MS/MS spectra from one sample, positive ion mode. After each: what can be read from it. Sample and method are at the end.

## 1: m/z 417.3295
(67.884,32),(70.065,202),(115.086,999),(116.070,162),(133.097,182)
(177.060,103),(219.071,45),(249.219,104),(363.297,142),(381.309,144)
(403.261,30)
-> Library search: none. Tentative formulas, best first: C22H45N2O5+ 0.64. The first would be C22H44N2O5 as [M+H]+. If C22H45N2O5+: fragment formulas: 381.309 C22H41N2O3+, 133.097 C5H13N2O2+, 116.070 C5H10NO2+, 115.086 C5H11N2O+, 70.065 C4H8N+. Mass differences fit 2 H2O to 381.309. tR 16.1 min.

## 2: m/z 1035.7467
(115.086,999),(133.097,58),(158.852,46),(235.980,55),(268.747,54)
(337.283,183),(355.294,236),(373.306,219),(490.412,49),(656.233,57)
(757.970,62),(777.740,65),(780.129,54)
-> Best ion formula, uncertain: C62H104N2O8P+. tR 16.3 min.
Peak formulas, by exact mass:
- m/z 373.306 C20H41N2O4+
- m/z 355.294 C20H39N2O3+
- m/z 337.283 C20H37N2O2+
- m/z 133.097 C5H13N2O2+
- m/z 115.086 C5H11N2O+

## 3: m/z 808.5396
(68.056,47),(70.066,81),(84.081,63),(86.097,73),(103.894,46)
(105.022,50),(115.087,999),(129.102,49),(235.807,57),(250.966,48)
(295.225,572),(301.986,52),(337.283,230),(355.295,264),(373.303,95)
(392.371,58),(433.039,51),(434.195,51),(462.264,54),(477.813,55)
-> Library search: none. No formula scored well. By mass alone: 115.087 C5H11N2O+, 86.097 C5H12N+, 84.081 C5H10N+, 70.066 C4H8N+. tR 16.3 min.

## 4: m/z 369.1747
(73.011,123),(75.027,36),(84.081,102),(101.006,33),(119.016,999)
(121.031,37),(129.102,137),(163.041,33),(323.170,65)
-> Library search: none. No formula scored well. By mass alone: 129.102 C6H13N2O+, 84.081 C5H10N+. tR 16.4 min.

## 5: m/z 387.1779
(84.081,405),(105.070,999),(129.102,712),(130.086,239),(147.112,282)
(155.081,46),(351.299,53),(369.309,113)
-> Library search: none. No formula scored well. By mass alone: 147.112 C6H15N2O2+, 130.086 C6H12NO2+, 129.102 C6H13N2O+, 105.070 C8H9+, 84.081 C5H10N+. Possible markers: 84.081 (lysine or pipecolate immonium). tR 16.4 min.

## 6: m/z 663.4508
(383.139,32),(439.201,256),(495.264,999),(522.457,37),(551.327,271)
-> Likely Tris(2,4-di-tert-butylphenyl)phosphate, CC(C)(C)c1ccc(OP(=O)(Oc2ccc(C(C)(C)C)cc2C(C)(C)C)Oc2ccc(C(C)(C)C)cc2C(C)(C)C)c(C(C)(C)C)c1 (C42H63O4P, [M+H]+). Class: Organic phosphoric acids and derivatives. tR 16.5 min.
Peak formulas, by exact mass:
- m/z 551.327 C34H48O4P+
- m/z 495.264 C30H40O4P+
- m/z 439.201 C26H32O4P+
Possible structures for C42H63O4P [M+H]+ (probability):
- 0.78 Tris(2,4-di-tert-butylphenyl)phosphate, CC(C)(C)c1ccc(OP(=O)(Oc2ccc(C(C)(C)C)cc2C(C)(C)C)Oc2ccc(C(C)(C)C)cc2C(C)(C)C)c(C(C)(C)C)c1
- 0.04 tris(3,5-ditert-butylphenyl) phosphate, CC(C)(C)c1cc(OP(=O)(Oc2cc(C(C)(C)C)cc(C(C)(C)C)c2)Oc2cc(C(C)(C)C)cc(C(C)(C)C)c2)cc(C(C)(C)C)c1
- 0.18 other

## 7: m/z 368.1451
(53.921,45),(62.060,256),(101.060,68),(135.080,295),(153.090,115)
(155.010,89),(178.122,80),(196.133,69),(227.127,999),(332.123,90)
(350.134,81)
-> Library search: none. No formula scored well. Mass differences fit C2H8NO4P to 227.127. By mass alone: 101.060 C5H9O2+, 62.060 C2H8NO+. tR 16.6 min.

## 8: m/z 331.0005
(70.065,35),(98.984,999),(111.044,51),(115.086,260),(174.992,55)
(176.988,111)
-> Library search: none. No formula scored well. By mass alone: 115.086 C5H11N2O+, 111.044 C6H7O2+. tR 16.7 min.

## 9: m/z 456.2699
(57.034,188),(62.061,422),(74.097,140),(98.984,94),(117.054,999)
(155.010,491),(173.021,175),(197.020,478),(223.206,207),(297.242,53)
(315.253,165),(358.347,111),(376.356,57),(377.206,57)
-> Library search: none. Tentative formulas, best first: C20H43NO8P+ 0.74. The first would be C20H42NO8P as [M+H]+. If C20H43NO8P+: fragments: 377.206 C18H34O6P+, 315.253 C18H35O4+, 297.242 C18H33O3+, 223.206 C15H27O+, 197.020 C5H10O6P+, 173.021 C3H10O6P+, 155.010 C3H8O5P+, 117.054 C5H9O3+, 98.984 H4O4P+, 74.097 C4H12N+, 62.061 C2H8NO+, 57.034 C3H5O+. Mass differences fit C2H8NO4P to 315.253. tR 16.7 min.

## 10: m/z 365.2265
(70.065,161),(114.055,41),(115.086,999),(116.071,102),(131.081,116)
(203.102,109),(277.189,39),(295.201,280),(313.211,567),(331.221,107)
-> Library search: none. Tentative formulas, best first: C16H33N2O7+ 0.70. If C16H33N2O7+: fragments: 203.102 C8H15N2O4+, 131.081 C5H11N2O2+, 116.071 C5H10NO2+, 115.086 C5H11N2O+, 114.055 C5H8NO2+, 70.065 C4H8N+. tR 16.8 min.

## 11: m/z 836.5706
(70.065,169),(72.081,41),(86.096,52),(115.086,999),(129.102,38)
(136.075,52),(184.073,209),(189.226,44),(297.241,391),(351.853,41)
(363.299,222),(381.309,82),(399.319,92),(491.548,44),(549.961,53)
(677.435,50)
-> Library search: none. No formula scored well. By mass alone: 136.075 C8H10NO+, 115.086 C5H11N2O+, 86.096 C5H12N+, 70.065 C4H8N+. Possible markers: 70.065 (proline immonium). tR 16.8 min.

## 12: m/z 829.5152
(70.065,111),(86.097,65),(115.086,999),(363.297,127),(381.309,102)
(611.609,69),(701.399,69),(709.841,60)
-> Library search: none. No formula scored well. By mass alone: 115.086 C5H11N2O+, 86.097 C5H12N+, 70.065 C4H8N+. tR 16.8 min.

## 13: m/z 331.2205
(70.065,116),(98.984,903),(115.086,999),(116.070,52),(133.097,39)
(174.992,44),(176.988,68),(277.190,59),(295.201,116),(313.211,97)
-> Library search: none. No formula scored well. Mass differences fit 2 H2O to 295.201. By mass alone: 116.070 C5H10NO2+, 115.086 C5H11N2O+, 70.065 C4H8N+. tR 16.9 min.

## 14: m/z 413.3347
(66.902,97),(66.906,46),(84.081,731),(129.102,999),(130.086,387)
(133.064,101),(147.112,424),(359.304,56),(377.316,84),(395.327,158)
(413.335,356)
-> [M+H]+ of C23H44N2O4; a weak lead is (3-hydroxyheptadecenoyl)lysine, CCCCCCCCCCCCCCC(=O)CC(=O)NC(CCCCN)C(=O)O or something close to it. Class: Carboxylic acids and derivatives. tR 16.9 min.
Peak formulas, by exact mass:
- m/z 413.335 C23H45N2O4+ precursor
- m/z 395.327 C23H43N2O3+
- m/z 377.316 C23H41N2O2+
- m/z 359.304 C23H39N2O+
- m/z 147.112 C6H15N2O2+
- m/z 133.064 C9H9O+
- m/z 130.086 C6H12NO2+
- m/z 129.102 C6H13N2O+
- m/z 84.081 C5H10N+
Possible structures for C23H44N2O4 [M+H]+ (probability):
- 0.64 (3-hydroxyheptadecenoyl)lysine, CCCCCCCCCCCCCCC(=O)CC(=O)NC(CCCCN)C(=O)O
- 0.04 CCCCCCCC(=O)CCCCCCCCC(=O)NC(CCCCN)C(=O)O (in silico)
- 0.32 other

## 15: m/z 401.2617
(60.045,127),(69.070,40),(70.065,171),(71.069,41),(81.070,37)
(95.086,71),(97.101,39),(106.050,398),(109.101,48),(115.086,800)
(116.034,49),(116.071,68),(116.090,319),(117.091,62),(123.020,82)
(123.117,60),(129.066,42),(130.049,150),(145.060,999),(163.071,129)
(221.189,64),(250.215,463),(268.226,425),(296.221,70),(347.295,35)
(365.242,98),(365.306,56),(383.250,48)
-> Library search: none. Tentative formulas, best first: C20H37N2O6+ 0.83. The first would be C20H36N2O6 as [M+H]+. If C20H37N2O6+: assigned ions: 365.242 C20H33N2O4+, 296.221 C17H30NO3+, 268.226 C16H30NO2+, 250.215 C16H28NO+, 221.189 C15H25O+, 163.071 C5H11N2O4+, 145.060 C5H9N2O3+, 130.049 C5H8NO3+, 129.066 C5H9N2O2+, 123.117 C9H15+, 116.071 C5H10NO2+, 116.034 C4H6NO3+, 115.086 C5H11N2O+, 109.101 C8H13+, 106.050 C3H8NO3+, 95.086 C7H11+, 70.065 C4H8N+, 69.070 C5H9+, 60.045 C2H6NO+. tR 16.9 min.

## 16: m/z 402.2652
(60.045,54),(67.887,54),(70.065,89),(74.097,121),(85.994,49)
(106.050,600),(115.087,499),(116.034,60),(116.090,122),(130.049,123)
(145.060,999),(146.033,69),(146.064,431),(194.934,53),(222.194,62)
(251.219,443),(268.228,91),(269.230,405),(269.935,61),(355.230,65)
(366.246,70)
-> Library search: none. No formula scored well. By mass alone: 145.060 C5H9N2O3+, 130.049 C5H8NO3+, 116.034 C4H6NO3+, 115.087 C5H11N2O+, 106.050 C3H8NO3+, 74.097 C4H12N+, 70.065 C4H8N+, 60.045 C2H6NO+. tR 16.9 min.

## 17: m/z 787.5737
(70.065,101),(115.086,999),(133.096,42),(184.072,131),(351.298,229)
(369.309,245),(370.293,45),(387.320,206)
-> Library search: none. No formula scored well. By mass alone: 115.086 C5H11N2O+, 70.065 C4H8N+. tR 16.9 min.

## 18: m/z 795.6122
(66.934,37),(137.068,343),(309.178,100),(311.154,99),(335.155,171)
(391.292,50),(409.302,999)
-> C42H84N4NaO8+; most likely C21H42N2O4 as [2M+Na]+. No structure assigned. This ion alone may not settle the call. tR 16.9 min.
Peak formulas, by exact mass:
- m/z 309.178 C14H26N2NaO4+
- m/z 137.068 C5H10N2NaO+

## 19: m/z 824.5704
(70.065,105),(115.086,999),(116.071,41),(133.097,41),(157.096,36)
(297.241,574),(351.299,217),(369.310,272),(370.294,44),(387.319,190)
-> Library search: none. No formula scored well. By mass alone: 115.086 C5H11N2O+, 70.065 C4H8N+. tR 16.9 min.

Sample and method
Source: Lutibacter oceani
MS platform: Q Exactive Plus
Preparation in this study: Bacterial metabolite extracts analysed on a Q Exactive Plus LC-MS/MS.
Sample metadata: setting: Wadden Sea isolate; material: bacterial metabolite extract
Data set: microbeMASST submission MPI Bremen
Repository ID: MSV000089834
